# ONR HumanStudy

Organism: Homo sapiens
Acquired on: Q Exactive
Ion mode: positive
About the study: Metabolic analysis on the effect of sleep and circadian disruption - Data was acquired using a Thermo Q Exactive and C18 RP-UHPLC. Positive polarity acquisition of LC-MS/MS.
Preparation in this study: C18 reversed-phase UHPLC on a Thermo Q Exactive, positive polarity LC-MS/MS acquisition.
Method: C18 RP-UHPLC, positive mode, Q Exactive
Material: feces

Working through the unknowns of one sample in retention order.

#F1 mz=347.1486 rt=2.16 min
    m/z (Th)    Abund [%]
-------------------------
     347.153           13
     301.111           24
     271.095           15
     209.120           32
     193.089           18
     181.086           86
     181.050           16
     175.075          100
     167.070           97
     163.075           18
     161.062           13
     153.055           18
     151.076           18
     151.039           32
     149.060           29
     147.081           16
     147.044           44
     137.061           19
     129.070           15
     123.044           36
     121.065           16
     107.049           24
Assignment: C19H23O6+; most likely C19H22O6 as [M+H]+. No structure assigned. Confidence 0.89.
Peaks: 271.095 C16H15O4+ (C3H8O2 lost); 181.086 C10H13O3+ (C9H10O3 lost); 181.050 C9H9O4+ (C10H14O2 lost); 175.075 C11H11O2+ (C8H12O4 lost); 167.070 C9H11O3+ (C10H12O3 lost); 163.075 C10H11O2+ (C9H12O4 lost); 153.055 C8H9O3+ (C11H14O3 lost); 151.076 C9H11O2+ (C10H12O4 lost); 151.039 C8H7O3+ (C11H16O3 lost); 149.060 C9H9O2+ (C10H14O4 lost); 147.081 C10H11O+; 147.044 C9H7O2+; 129.070 C10H9+; 123.044 C7H7O2+; 121.065 C8H9O+; 107.049 C7H7O+

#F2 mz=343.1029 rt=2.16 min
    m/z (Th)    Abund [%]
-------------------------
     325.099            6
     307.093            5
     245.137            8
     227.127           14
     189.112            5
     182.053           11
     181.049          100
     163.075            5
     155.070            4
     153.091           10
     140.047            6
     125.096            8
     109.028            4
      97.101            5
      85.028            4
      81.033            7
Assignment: Best ion formula, uncertain: C15H19O9+. Confidence 0.75.
Peaks: 227.127 C12H19O4+ (C3O5 lost); 181.049 C9H9O4+ (C6H10O5 lost); 163.075 C10H11O2+ (C5H8O7 lost); 155.070 C8H11O3+ (C7H8O6 lost); 153.091 C9H13O2+ (C6H6O7 lost); 125.096 C8H13O+; 109.028 C6H5O2+; 97.101 C7H13+; 85.028 C4H5O2+; 81.033 C5H5O+

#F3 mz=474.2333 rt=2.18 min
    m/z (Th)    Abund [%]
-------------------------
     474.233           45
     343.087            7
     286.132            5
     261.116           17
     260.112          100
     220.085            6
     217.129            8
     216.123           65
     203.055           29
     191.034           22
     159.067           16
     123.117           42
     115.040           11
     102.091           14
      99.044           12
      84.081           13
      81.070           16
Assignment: Best ion formula, uncertain: C22H36NO10+. Confidence 0.70.
Peaks: 474.233 C22H36NO10+ precursor; 260.112 C11H18NO6+; 216.123 C10H18NO4+; 203.055 C8H11O6+; 191.034 C10H7O4+; 123.117 C9H15+; 115.040 C5H7O3+; 102.091 C5H12NO+; 99.044 C5H7O2+; 84.081 C5H10N+; 81.070 C6H9+

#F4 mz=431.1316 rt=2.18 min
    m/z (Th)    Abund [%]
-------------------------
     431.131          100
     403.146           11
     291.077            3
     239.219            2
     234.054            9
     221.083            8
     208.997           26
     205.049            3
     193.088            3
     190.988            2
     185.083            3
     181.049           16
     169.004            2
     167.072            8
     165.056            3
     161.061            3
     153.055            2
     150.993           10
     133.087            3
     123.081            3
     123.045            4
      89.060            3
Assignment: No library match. Formula: undetermined. Low-mass fragments fit 123.081 C8H11O+, 123.045 C7H7O2+, 89.060 C4H9O2+.

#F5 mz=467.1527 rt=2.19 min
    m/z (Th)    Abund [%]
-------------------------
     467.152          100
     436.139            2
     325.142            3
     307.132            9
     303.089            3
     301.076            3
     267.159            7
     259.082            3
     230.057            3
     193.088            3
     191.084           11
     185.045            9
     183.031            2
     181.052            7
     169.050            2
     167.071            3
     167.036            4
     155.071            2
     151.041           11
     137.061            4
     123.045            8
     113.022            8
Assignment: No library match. Formula: undetermined. Low-mass fragments fit 123.045 C7H7O2+.

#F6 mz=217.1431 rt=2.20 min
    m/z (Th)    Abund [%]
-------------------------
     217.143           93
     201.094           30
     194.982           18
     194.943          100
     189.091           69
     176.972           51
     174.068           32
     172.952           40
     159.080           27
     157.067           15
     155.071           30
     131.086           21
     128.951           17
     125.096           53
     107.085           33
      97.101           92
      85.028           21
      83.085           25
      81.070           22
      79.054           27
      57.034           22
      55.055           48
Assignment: Best ion formula, uncertain: C11H21O4+.

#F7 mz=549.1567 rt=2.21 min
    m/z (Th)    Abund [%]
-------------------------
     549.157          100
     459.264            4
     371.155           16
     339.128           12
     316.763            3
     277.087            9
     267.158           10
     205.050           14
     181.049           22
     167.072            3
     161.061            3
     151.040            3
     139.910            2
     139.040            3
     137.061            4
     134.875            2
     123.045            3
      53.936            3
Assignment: Best ion formula, uncertain: C24H30NaO13+. This ion alone may not settle the call. Confidence 0.69.
Peaks: 549.157 C24H30NaO13+ precursor; 205.050 C11H9O4+; 181.049 C9H9O4+; 137.061 C8H9O2+; 123.045 C7H7O2+

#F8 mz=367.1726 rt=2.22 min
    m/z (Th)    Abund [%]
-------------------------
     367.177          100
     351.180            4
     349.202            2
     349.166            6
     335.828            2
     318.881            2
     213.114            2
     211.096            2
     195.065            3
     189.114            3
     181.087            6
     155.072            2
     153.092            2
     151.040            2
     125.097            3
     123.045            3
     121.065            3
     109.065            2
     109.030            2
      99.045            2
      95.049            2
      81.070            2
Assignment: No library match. Formula: undetermined. Low-mass fragments fit 125.097 C8H13O+, 123.045 C7H7O2+, 99.045 C5H7O2+, 81.070 C6H9+.

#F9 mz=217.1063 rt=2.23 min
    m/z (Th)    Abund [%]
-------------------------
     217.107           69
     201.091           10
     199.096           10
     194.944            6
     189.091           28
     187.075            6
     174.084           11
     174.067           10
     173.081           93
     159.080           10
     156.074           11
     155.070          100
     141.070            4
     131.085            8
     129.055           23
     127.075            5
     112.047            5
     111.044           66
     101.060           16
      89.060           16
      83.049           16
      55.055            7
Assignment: Tentatively Lactone G (AA-DEG), O=C1CCCCC(=O)OCCOCCO1 (C10H16O5, [M+H]+). Confidence 0.55.
Ranked candidates for C10H16O5 [M+H]+: 0.55 Lactone G (AA-DEG), O=C1CCCCC(=O)OCCOCCO1; 0.45 other
Peaks: 217.107 C10H17O5+ precursor; 199.096 C10H15O4+ (H2O lost); 173.081 C8H13O4+ (C2H4O lost); 155.070 C8H11O3+ (C2H6O2 lost); 129.055 C6H9O3+ (C4H8O2 lost); 127.075 C7H11O2+ (C3H6O3 lost); 111.044 C6H7O2+ (C4H10O3 lost); 101.060 C5H9O2+ (C5H8O3 lost); 89.060 C4H9O2+ (C6H8O3 lost); 83.049 C5H7O+ (C5H10O4 lost); 55.055 C4H7+ (C6H10O5 lost)

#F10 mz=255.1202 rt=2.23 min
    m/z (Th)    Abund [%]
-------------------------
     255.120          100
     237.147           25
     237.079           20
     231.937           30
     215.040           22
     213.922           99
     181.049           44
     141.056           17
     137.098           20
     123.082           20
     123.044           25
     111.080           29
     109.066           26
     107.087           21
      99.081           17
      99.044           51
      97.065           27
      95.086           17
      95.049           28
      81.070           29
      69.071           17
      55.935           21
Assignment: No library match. Formula: undetermined. Low-mass fragments fit 99.081 C6H11O+, 95.086 C7H11+, 81.070 C6H9+, 69.071 C5H9+.

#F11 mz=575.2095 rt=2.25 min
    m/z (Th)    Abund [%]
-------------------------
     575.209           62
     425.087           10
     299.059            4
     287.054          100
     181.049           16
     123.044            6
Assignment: C27H36NaO12+; most likely C27H36O12 as [M+Na]+. No structure assigned. This scan alone may not settle the call. Confidence 0.87.
Ranked candidates for C27H36O12 [M+Na]+: 0.08 Lyoniside, COc1cc(C2c3c(cc(OC)c(O)c3OC)CC(CO)C2COC2OCC(O)C(O)C2O)cc(OC)c1O; 0.03 COc1cc(C2c3c(cc(OC)c(O)c3OC)CC(CO)C2COC2OC(CO)C(O)C(O)C2O)ccc1O; 0.89 other
Peaks: 575.209 C27H36NaO12+ precursor; 181.049 C9H9O4+; 123.044 C7H7O2+

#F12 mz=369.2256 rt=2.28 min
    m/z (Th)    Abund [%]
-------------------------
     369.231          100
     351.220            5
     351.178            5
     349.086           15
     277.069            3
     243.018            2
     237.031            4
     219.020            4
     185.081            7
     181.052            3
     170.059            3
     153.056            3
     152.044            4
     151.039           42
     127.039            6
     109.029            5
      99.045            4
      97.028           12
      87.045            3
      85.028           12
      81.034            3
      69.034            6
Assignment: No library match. Formula: undetermined. Low-mass fragments fit 99.045 C5H7O2+, 87.045 C4H7O2+, 85.028 C4H5O2+.

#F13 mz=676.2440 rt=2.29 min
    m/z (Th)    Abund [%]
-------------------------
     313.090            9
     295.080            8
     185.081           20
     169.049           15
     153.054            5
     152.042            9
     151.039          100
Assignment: C29H42NO17+; most likely C29H38O17 as [M+NH4]+. No structure assigned. Likely class: Tannins. Confidence 0.89.
Peaks: 313.090 C14H17O8+; 295.080 C14H15O7+; 185.081 C9H13O4+; 169.049 C8H9O4+; 153.054 C8H9O3+; 151.039 C8H7O3+

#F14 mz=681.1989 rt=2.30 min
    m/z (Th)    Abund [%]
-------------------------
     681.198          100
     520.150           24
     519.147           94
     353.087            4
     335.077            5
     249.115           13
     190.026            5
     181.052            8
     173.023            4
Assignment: C29H38NaO17+; most likely C29H38O17 as [M+Na]+. No structure assigned. Likely class: Tannins. Confidence 0.85.
Peaks: 681.198 C29H38NaO17+ precursor; 519.147 C23H28NaO12+ (C6H10O5 lost); 335.077 C16H15O8+

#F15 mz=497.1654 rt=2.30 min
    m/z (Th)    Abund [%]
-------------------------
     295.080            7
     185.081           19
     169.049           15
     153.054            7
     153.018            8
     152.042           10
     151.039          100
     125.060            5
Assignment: [M+H]+ of C23H28O12; a weak lead is COc1cc(C(=O)OCC2OC(Oc3cc(OC)c(OC)c(OC)c3)C(O)C(O)C2O)ccc1O or something close to it. Likely class: Tannins. Confidence 0.53.
Ranked candidates for C23H28O12 [M+H]+: 0.33 COc1cc(C(=O)OCC2OC(Oc3cc(OC)c(OC)c(OC)c3)C(O)C(O)C2O)ccc1O; 0.67 other
Peaks: 295.080 C14H15O7+; 185.081 C9H13O4+; 169.049 C8H9O4+; 153.054 C8H9O3+; 153.018 C7H5O4+; 151.039 C8H7O3+; 125.060 C7H9O2+

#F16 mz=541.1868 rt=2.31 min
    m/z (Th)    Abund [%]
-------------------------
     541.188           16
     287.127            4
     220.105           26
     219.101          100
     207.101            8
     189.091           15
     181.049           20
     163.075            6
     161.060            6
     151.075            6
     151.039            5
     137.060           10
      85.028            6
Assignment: C23H34NaO13+; most likely C23H34O13 as [M+Na]+. No structure assigned. This scan alone may not settle the call. Confidence 0.88.
Peaks: 541.188 C23H34NaO13+ precursor; 219.101 C13H15O3+; 207.101 C12H15O3+; 189.091 C12H13O2+; 181.049 C9H9O4+; 163.075 C10H11O2+; 161.060 C10H9O2+; 151.075 C9H11O2+; 151.039 C8H7O3+; 137.060 C8H9O2+; 85.028 C4H5O2+

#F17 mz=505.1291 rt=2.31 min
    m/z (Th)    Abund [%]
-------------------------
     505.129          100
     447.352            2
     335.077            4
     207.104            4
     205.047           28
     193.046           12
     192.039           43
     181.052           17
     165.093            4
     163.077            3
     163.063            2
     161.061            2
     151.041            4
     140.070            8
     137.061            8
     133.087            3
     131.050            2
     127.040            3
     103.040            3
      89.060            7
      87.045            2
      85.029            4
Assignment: C22H26NaO12+; most likely C22H26O12 as [M+Na]+. No structure assigned. This scan alone may not settle the call. Confidence 0.77.
Ranked candidates for C22H26O12 [M+Na]+: 0.07 4-Hydroxy-2-methoxyphenol 1-O-(6-O-syringoyl)glucoside, COc1cc(O)ccc1OC1OC(COC(=O)c2cc(OC)c(O)c(OC)c2)C(O)C(O)C1O; 0.05 COc1cc(OC2OC(COC(=O)c3cc(OC)c(O)c(OC)c3)C(O)C(O)C2O)ccc1O; 0.88 other
Peaks: 505.129 C22H26NaO12+ precursor; 335.077 C16H15O8+ (C6H11NaO4 lost); 205.047 C9H10NaO4+; 193.046 C8H10NaO4+; 161.061 C10H9O2+; 131.050 C9H7O+; 127.040 C6H7O3+; 103.040 C4H7O3+; 89.060 C4H9O2+; 87.045 C4H7O2+; 85.029 C4H5O2+

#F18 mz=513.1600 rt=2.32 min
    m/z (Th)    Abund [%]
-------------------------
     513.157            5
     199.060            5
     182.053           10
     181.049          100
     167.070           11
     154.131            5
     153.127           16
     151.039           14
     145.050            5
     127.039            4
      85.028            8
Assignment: C21H30NaO13+; most likely C21H30O13 as [M+Na]+. No structure assigned. This ion alone may not settle the call. Confidence 0.72.
Peaks: 513.157 C21H30NaO13+ precursor; 199.060 C9H11O5+; 181.049 C9H9O4+; 167.070 C9H11O3+; 153.127 C10H17O+; 151.039 C8H7O3+; 145.050 C6H9O4+; 127.039 C6H7O3+; 85.028 C4H5O2+

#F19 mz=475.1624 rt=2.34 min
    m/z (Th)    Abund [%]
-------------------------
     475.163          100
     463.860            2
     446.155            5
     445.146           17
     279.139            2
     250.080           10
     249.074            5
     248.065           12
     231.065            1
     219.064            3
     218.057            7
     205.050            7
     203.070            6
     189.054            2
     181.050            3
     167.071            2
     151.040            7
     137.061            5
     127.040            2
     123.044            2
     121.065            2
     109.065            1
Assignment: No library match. Formula: undetermined. Low-mass fragments fit 121.065 C8H9O+, 109.065 C7H9O+.

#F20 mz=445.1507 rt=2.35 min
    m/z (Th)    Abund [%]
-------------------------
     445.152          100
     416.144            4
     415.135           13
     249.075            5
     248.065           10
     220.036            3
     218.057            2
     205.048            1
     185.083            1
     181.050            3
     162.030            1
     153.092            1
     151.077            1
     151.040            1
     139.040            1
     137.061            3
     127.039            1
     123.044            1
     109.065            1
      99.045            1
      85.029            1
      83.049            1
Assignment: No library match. Formula: undetermined. Low-mass fragments fit 153.092 C9H13O2+, 137.061 C8H9O2+, 109.065 C7H9O+, 85.029 C4H5O2+.

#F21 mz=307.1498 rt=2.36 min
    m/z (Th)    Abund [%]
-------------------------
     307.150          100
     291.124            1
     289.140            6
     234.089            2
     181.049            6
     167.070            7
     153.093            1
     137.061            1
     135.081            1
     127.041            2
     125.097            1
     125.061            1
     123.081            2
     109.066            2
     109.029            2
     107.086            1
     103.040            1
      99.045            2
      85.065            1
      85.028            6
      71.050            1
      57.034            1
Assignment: C15H24NaO5+; most likely C15H24O5 as [M+Na]+. No structure assigned. Confidence 0.85.
Peaks: 307.150 C15H24NaO5+ precursor; 289.140 C15H22NaO4+ (H2O lost); 181.049 C9H9O4+ (C6H15NaO lost); 167.070 C9H11O3+ (C6H13NaO2 lost); 135.081 C9H11O+ (C6H13NaO4 lost); 123.081 C8H11O+ (C7H13NaO4 lost); 109.066 C7H9O+ (C8H15NaO4 lost); 109.029 C6H5O2+ (C9H19NaO3 lost); 107.086 C8H11+; 103.040 C4H7O3+; 99.045 C5H7O2+; 85.065 C5H9O+; 85.028 C4H5O2+; 71.050 C4H7O+; 57.034 C3H5O+

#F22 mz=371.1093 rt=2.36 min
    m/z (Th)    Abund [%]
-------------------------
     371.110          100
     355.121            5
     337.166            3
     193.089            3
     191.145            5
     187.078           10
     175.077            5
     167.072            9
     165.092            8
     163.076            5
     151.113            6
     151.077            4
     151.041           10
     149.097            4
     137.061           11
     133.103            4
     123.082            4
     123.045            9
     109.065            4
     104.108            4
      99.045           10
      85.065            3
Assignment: Composition C18H20NaO7+; not identified further. This ion alone may not settle the call.
